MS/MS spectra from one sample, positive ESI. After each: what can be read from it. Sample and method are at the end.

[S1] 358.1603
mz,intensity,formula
243.1341,143,C11H19N2O4+ (C4H5NO3 lost)
227.1029,238,C10H15N2O4+ (C5H9NO3 lost)
225.1238,95,C11H17N2O3+ (C4H7NO4 lost)
215.1393,96,C10H19N2O3+ (C5H5NO4 lost)
199.1080,259,C9H15N2O3+ (C6H9NO4 lost)
197.1288,659,C10H17N2O2+ (C5H7NO5 lost)
183.1494,87,C10H19N2O+ (C5H5NO6 lost)
183.1131,82,C9H15N2O2+ (C6H9NO5 lost)
148.0607,106,C5H10NO4+
141.0662,72,C6H9N2O2+
134.0451,875,C4H8NO4+
132.1021,40,C6H14NO2+
130.0500,50,C5H8NO3+
129.0662,89,C5H9N2O2+
116.0711,309,C5H10NO2+
116.0347,141,C4H6NO3+
102.0555,71,C4H8NO2+
88.0400,236,C3H6NO2+
86.0971,599,C5H12N+
84.0451,237,C4H6NO+
74.0244,99,C2H4NO2+
72.0816,74,C4H10N+
70.0659,999,C4H8N+
Ion C15H24N3O7+, likely [M+H]+ of C15H23N3O7; structure open. Estimated probability 0.79. Retention 1.9 min.

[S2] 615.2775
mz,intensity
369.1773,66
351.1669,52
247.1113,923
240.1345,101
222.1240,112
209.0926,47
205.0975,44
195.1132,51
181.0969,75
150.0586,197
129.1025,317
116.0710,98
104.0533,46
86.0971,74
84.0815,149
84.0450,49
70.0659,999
Low-mass fragments fit 129.1025 C6H13N2O+, 116.0710 C5H10NO2+, 86.0971 C5H12N+, 84.0815 C5H10N+. No formula scored well. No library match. Retention 1.5 min.

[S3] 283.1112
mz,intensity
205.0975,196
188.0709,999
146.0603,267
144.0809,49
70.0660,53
Candidate ion formulas, none certain: C13H19N2O3S+ (score 0.67, explains 83%). Top candidate: [M+H]+ of C13H18N2O3S. If C13H19N2O3S+: assigned ions: 205.0975 C11H13N2O2+, 188.0709 C11H10NO2+, 146.0603 C9H8NO+, 144.0809 C10H10N+, 70.0660 C4H8N+. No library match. Retention 1.8 min.

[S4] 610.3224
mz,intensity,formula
454.2309,212,C20H32N5O7+ (C7H12N2O2 lost)
357.1775,100,C15H25N4O6+
268.1289,68,C12H18N3O4+
244.1289,54,C10H18N3O4+
211.1083,47,C10H15N2O3+
187.1081,289,C8H15N2O3+
171.0766,68,C7H11N2O3+
155.0817,151,C7H11N2O2+
127.0869,220,C6H11N2O+
86.0607,61,C4H8NO+
72.0816,48,C4H10N+
70.0659,999,C4H8N+
Tentative composition C27H44N7O9+. Class: Polypeptides. Estimated probability 0.72. Retention 1.9 min.

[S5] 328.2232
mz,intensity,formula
213.1599,204,C11H21N2O2+ (C5H9NO2 lost)
185.1651,551,C10H21N2O+ (C6H9NO3 lost)
116.0710,999,C5H10NO2+
86.0971,483,C5H12N+
72.0815,320,C4H10N+
70.0659,135,C4H8N+
Tentatively Leu-Val-Pro, CC(C)CC(N)C(=O)NC(C(=O)N1CCCC1C(=O)O)C(C)C or a related isomer (C16H29N3O4, [M+H]+). Class: Carboxylic acids and derivatives. Estimated probability 0.52. Retention 1.8 min.
Candidates for C16H29N3O4 [M+H]+, with the chance of each: Ile-Val-Pro, CCC(C)C(N)C(=O)NC(C(=O)N1CCCC1C(=O)O)C(C)C 0.10; Val-Ile-Pro, CCC(C)C(NC(=O)C(N)C(C)C)C(=O)N1CCCC1C(=O)O 0.08; Leu-Val-Pro, CC(C)CC(N)C(=O)NC(C(=O)N1CCCC1C(=O)O)C(C)C 0.06; Val-Leu-Pro, CC(C)CC(NC(=O)C(N)C(C)C)C(=O)N1CCCC1C(=O)O 0.04; other 0.72

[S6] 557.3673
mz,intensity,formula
557.3681,62,precursor
442.3030,450,C21H40N5O5+ (C5H9NO2 lost)
369.2504,231,C18H33N4O4+ (C8H16N2O3 lost)
343.2343,57,C16H31N4O4+
341.2555,127,C17H33N4O3+
329.2188,377,C15H29N4O4+
311.2080,182,
294.1813,80,C15H24N3O3+
270.1809,100,
256.1657,238,C12H22N3O3+
238.1549,79,C12H20N3O2+
230.1502,641,C10H20N3O3+
229.1550,121,C11H21N2O3+
213.1600,92,C11H21N2O2+
212.1398,112,C10H18N3O2+
210.1606,106,C11H20N3O+
197.1659,89,C11H21N2O+
185.1652,219,C10H21N2O+
155.0817,56,C7H11N2O2+
129.1025,999,C6H13N2O+
127.0869,101,C6H11N2O+
116.0710,504,C5H10NO2+
86.0971,290,C5H12N+
84.0815,782,C5H10N+
84.0451,112,C4H6NO+
74.0609,51,C3H8NO+
72.0816,151,C4H10N+
70.0659,270,C4H8N+
Tentatively CCC(C)C(NC(=O)C(NC(=O)C(CCCCN)NC(=O)C(N)C(C)O)C(C)C)C(=O)N1CCCC1C(=O)O or a related isomer (C26H48N6O7, [M+H]+). Estimated probability 0.51. Retention 1.4 min.
Candidates for C26H48N6O7 [M+H]+, with the chance of each: CCC(C)C(NC(=O)C(NC(=O)C(CCCCN)NC(=O)C(N)C(C)O)C(C)C)C(=O)N1CCCC1C(=O)O 0.14; other 0.86

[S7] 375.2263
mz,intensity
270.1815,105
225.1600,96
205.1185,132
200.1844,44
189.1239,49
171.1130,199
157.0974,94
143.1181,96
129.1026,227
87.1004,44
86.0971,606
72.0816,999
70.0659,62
Low-mass fragments fit 171.1130 C8H15N2O2+, 157.0974 C7H13N2O2+, 143.1181 C7H15N2O+, 129.1026 C6H13N2O+, 86.0971 C5H12N+. Commonly read as 86.0971 (leucine or isoleucine immonium), though other structures fit. No formula scored well. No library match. Retention 1.5 min.

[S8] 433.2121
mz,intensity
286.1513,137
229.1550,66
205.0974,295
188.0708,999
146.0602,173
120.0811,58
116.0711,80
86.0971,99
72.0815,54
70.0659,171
Low-mass fragments fit 120.0811 C8H10N+, 116.0711 C5H10NO2+, 86.0971 C5H12N+. Candidate ion formulas, none certain: C18H33N4O6S+ (score 0.17, explains 80%). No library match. Retention 1.7 min.

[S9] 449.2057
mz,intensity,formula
316.1328,213,C13H22N3O4S+ (C5H11NO3 lost)
271.1108,44,C12H19N2O3S+ (C6H14N2O4 lost)
247.1115,345,C10H19N2O3S+
203.1029,203,C8H15N2O4+
185.0924,468,C8H13N2O3+
175.1079,140,C7H15N2O3+
157.0974,89,C7H13N2O2+
141.0661,104,C6H9N2O2+
130.0866,142,C6H12NO2+
116.0711,534,C5H10NO2+
104.0534,999,C4H10NS+
74.0608,75,C3H8NO+
70.0659,147,C4H8N+
61.0115,46,C2H5S+
56.0504,242,C3H6N+
Tentatively CSCCC(NC(=O)C(NC(=O)C(N)C(C)O)C(C)O)C(=O)N1CCCC1C(=O)O or a related isomer (C18H32N4O7S, [M+H]+). Class: Carboxylic acids and derivatives. Estimated probability 0.56. Retention 1.9 min.
Candidates for C18H32N4O7S [M+H]+, with the chance of each: CSCCC(NC(=O)C(NC(=O)C(N)C(C)O)C(C)O)C(=O)N1CCCC1C(=O)O 0.56; other 0.44

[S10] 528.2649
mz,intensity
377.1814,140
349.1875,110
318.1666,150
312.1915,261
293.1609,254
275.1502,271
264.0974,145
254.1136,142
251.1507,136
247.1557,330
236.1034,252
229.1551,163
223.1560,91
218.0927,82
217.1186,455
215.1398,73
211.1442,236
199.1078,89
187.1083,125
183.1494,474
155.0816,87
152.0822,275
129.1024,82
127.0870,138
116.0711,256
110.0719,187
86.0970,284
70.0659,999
Low-mass fragments fit 155.0816 C7H11N2O2+, 152.0822 C7H10N3O+, 129.1024 C6H13N2O+, 127.0870 C6H11N2O+, 116.0711 C5H10NO2+, 110.0719 C5H8N3+, 86.0970 C5H12N+. Commonly read as 110.0719 (histidine immonium), 86.0970 (leucine or isoleucine immonium), though other structures fit. No formula scored well. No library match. Retention 1.8 min.

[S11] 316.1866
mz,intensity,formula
316.1844,48,precursor
201.1236,98,C9H17N2O3+ (C5H9NO2 lost)
185.0922,65,C8H13N2O3+ (C6H13NO2 lost)
173.1287,576,C8H17N2O2+ (C6H9NO3 lost)
157.0974,59,C7H13N2O2+ (C7H13NO3 lost)
116.0710,999,C5H10NO2+
87.0559,54,C3H7N2O+
86.0971,238,C5H12N+
72.0815,47,C4H10N+
70.0659,453,C4H8N+
Ion C14H26N3O5+, likely [M+H]+ of C14H25N3O5; structure open. Estimated probability 0.99. Retention 1.6 min.
Candidates for C14H25N3O5 [M+H]+, with the chance of each: Ser-Ile-Pro, CCC(C)C(NC(=O)C(N)CO)C(=O)N1CCCC1C(=O)O 0.22; Ser-Leu-Pro, CC(C)CC(NC(=O)C(N)CO)C(=O)N1CCCC1C(=O)O 0.17; other 0.61

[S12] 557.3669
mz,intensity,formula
557.3680,67,precursor
442.3028,416,C21H40N5O5+ (C5H9NO2 lost)
414.3072,76,C20H40N5O4+ (C6H9NO3 lost)
369.2499,252,C18H33N4O4+ (C8H16N2O3 lost)
343.2341,61,C16H31N4O4+
341.2550,134,C17H33N4O3+
329.2185,401,C15H29N4O4+
311.2080,180,
294.1818,69,C15H24N3O3+
270.1814,100,C13H24N3O3+
267.1817,53,
256.1657,222,C12H22N3O3+
238.1553,107,C12H20N3O2+
230.1501,674,C10H20N3O3+
229.1550,154,C11H21N2O3+
213.1600,116,C11H21N2O2+
212.1394,119,C10H18N3O2+
210.1601,94,C11H20N3O+
197.1651,71,C11H21N2O+
185.1650,221,C10H21N2O+
129.1025,999,C6H13N2O+
127.0870,72,C6H11N2O+
116.0710,449,C5H10NO2+
86.0971,286,C5H12N+
84.0814,768,C5H10N+
84.0451,103,C4H6NO+
72.0815,142,C4H10N+
70.0659,148,C4H8N+
Tentatively CCC(C)C(NC(=O)C(NC(=O)C(CCCCN)NC(=O)C(N)C(C)O)C(C)C)C(=O)N1CCCC1C(=O)O or a related isomer (C26H48N6O7, [M+H]+). Estimated probability 0.51. Retention 1.8 min.
Candidates for C26H48N6O7 [M+H]+, with the chance of each: CCC(C)C(NC(=O)C(NC(=O)C(CCCCN)NC(=O)C(N)C(C)O)C(C)C)C(=O)N1CCCC1C(=O)O 0.14; other 0.86

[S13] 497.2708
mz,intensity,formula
497.2722,101,precursor
311.1720,47,C14H23N4O4+ (C8H14N2O3 lost)
254.1506,59,C12H20N3O3+
244.1296,239,C10H18N3O4+
236.1393,78,C12H18N3O2+
230.1138,872,C9H16N3O4+
213.0873,111,C9H13N2O4+
188.0709,167,C11H10NO2+
187.1079,377,C8H15N2O3+
169.1336,70,C9H17N2O+
155.0817,736,C7H11N2O2+
133.0611,85,C4H9N2O3+
127.0869,710,C6H11N2O+
110.0718,58,C5H8N3+
86.0971,118,C5H12N+
84.0815,42,C5H10N+
72.0816,97,C4H10N+
70.0659,999,C4H8N+
Tentatively CCC(C)C(NC(=O)C1CCCN1C(=O)CN)C(=O)N1CCCC1C(=O)NC(CC(N)=O)C(=O)O or a related isomer (C22H36N6O7, [M+H]+). Class: Polypeptides. Estimated probability 0.52. Retention 1.5 min.
Candidates for C22H36N6O7 [M+H]+, with the chance of each: CCC(C)C(NC(=O)C1CCCN1C(=O)CN)C(=O)N1CCCC1C(=O)NC(CC(N)=O)C(=O)O 0.20; CC(C)CC(NC(=O)C1CCCN1C(=O)CN)C(=O)N1CCCC1C(=O)NC(CC(N)=O)C(=O)O (in silico) 0.06; other 0.74

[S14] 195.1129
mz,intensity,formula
195.1133,999,precursor
138.0664,181,
98.9760,17,
98.0606,111,C5H8NO+ (C5H7NO lost)
89.0604,28,
70.0659,363,C4H8N+ (C6H7NO2 lost)
Tentatively O=C1C2CCCN2C(=O)C2CCCN12 or a related isomer (C10H14N2O2, [M+H]+). Class: Carboxylic acids and derivatives. Estimated probability 0.60. Retention 1.8 min.
Candidates for C10H14N2O2 [M+H]+, with the chance of each: O=C1C2CCCN2C(=O)C2CCCN12 0.60; C=CCC1NC(=O)C2CCCN2C1=O 0.04; other 0.36

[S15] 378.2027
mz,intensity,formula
263.1393,169,C14H19N2O3+ (C5H9NO2 lost)
235.1442,560,C13H19N2O2+ (C6H9NO3 lost)
136.0758,976,C8H10NO+
116.0710,999,C5H10NO2+
72.0815,344,C4H10N+
70.0659,172,C4H8N+
Tentatively Tyr-Val-Pro, CC(C)C(NC(=O)C(N)Cc1ccc(O)cc1)C(=O)N1CCCC1C(=O)O or a related isomer (C19H27N3O5, [M+H]+). Class: Carboxylic acids and derivatives. Estimated probability 0.52. Retention 1.8 min.
Candidates for C19H27N3O5 [M+H]+, with the chance of each: Val-Tyr-Pro, CC(C)C(N)C(=O)NC(Cc1ccc(O)cc1)C(=O)N1CCCC1C(=O)O 0.27; Tyr-Val-Pro, CC(C)C(NC(=O)C(N)Cc1ccc(O)cc1)C(=O)N1CCCC1C(=O)O 0.20; other 0.53

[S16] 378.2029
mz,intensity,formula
263.1393,148,C14H19N2O3+ (C5H9NO2 lost)
235.1443,559,C13H19N2O2+ (C6H9NO3 lost)
136.0759,897,C8H10NO+
116.0710,999,C5H10NO2+
72.0815,299,C4H10N+
70.0659,238,C4H8N+
Tentatively Tyr-Val-Pro, CC(C)C(NC(=O)C(N)Cc1ccc(O)cc1)C(=O)N1CCCC1C(=O)O or a related isomer (C19H27N3O5, [M+H]+). Class: Carboxylic acids and derivatives. Estimated probability 0.52. Retention 1.4 min.
Candidates for C19H27N3O5 [M+H]+, with the chance of each: Val-Tyr-Pro, CC(C)C(N)C(=O)NC(Cc1ccc(O)cc1)C(=O)N1CCCC1C(=O)O 0.27; Tyr-Val-Pro, CC(C)C(NC(=O)C(N)Cc1ccc(O)cc1)C(=O)N1CCCC1C(=O)O 0.20; other 0.53

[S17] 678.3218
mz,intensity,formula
435.1987,130,
417.1890,203,
407.2064,85,C22H31O7+
389.1932,107,
322.1150,333,
304.1044,999,
294.1204,87,C12H16N5O4+
244.1296,997,C10H18N3O4+
235.0829,837,C10H11N4O3+
227.1029,93,C10H15N2O4+
217.0722,150,C10H9N4O2+
193.0721,48,
190.0612,57,C9H8N3O2+
189.0776,41,C9H9N4O+
147.0766,440,C5H11N2O3+
130.0502,109,C5H8NO3+
116.0712,52,C5H10NO2+
110.0718,52,C5H8N3+
86.0972,43,C5H12N+
70.0659,435,C4H8N+
Tentative composition C29H44N9O10+. Class: Polypeptides. Estimated probability 0.85. Retention 1.9 min.

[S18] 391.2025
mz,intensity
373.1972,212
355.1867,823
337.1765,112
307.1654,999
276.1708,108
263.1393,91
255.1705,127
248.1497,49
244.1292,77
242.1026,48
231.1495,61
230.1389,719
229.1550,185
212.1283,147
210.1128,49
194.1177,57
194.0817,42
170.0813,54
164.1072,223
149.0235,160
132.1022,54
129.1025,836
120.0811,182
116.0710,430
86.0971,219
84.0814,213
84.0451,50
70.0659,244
Low-mass fragments fit 170.0813 C8H12NO3+, 164.1072 C10H14NO+, 132.1022 C6H14NO2+, 129.1025 C6H13N2O+, 120.0811 C8H10N+, 116.0710 C5H10NO2+, 86.0971 C5H12N+, 84.0814 C5H10N+. Commonly read as 120.0811 (phenylalanine immonium), 86.0971 (leucine or isoleucine immonium), 84.0814 (lysine or pipecolate immonium), though other structures fit. No formula scored well. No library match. Retention 1.5 min.

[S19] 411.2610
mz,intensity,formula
213.1237,999,C10H17N2O3+ (C10H18N2O2 lost)
171.1495,70,C9H19N2O+
116.0710,155,C5H10NO2+
72.0816,105,C4H10N+
70.0659,410,C4H8N+
Likely CC(C)C(N)C(=O)NC(C(=O)N1CCCC1C(=O)N1CCCC1C(=O)O)C(C)C or a close isomer (C20H34N4O5, [M+H]+). Class: Polypeptides. Estimated probability 0.76. Retention 1.6 min.
Candidates for C20H34N4O5 [M+H]+, with the chance of each: CC(C)C(N)C(=O)NC(C(=O)N1CCCC1C(=O)N1CCCC1C(=O)O)C(C)C 0.76; other 0.24

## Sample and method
Species: Bacteroides vulgatus
Acquired on: Q Exactive
Strain: ATCC 8482
Time: 18 h
Treatment: no chemical mixture (control)
Extract: methanol-water 1:1
Method: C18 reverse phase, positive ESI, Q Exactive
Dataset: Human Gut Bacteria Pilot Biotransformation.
Keywords: biotransformation, hamburger
